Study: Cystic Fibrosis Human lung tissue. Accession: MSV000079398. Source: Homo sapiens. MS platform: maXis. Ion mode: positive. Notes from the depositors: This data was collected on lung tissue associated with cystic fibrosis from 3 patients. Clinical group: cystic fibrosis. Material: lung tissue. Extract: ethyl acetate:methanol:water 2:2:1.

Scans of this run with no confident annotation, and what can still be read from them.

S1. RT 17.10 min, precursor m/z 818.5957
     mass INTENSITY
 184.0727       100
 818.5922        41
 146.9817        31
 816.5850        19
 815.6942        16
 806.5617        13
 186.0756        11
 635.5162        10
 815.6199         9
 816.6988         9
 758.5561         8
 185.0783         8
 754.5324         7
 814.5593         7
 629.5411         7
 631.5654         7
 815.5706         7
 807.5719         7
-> Likely the lipid PC 36:2;O2 (C44H84NO10P, [M+H]+). A better scan would help confirm this.
Peak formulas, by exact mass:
  631.5654 = C41H75O4+
  635.5162 = C39H72O4P+
  754.5324 = C42H77NO8P+ (C2H8O2 lost)
  818.5922 = precursor

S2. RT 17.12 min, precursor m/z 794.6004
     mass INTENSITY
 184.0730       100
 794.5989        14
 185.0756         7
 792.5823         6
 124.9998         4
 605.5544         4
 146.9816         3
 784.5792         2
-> Tentative composition C46H85NO7P+.

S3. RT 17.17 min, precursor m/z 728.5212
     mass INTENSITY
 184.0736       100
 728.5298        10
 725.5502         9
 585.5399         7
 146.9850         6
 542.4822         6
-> C40H75NO8P+; most likely C40H74NO8P as [M+H]+. No structure assigned. A better scan would help confirm this.
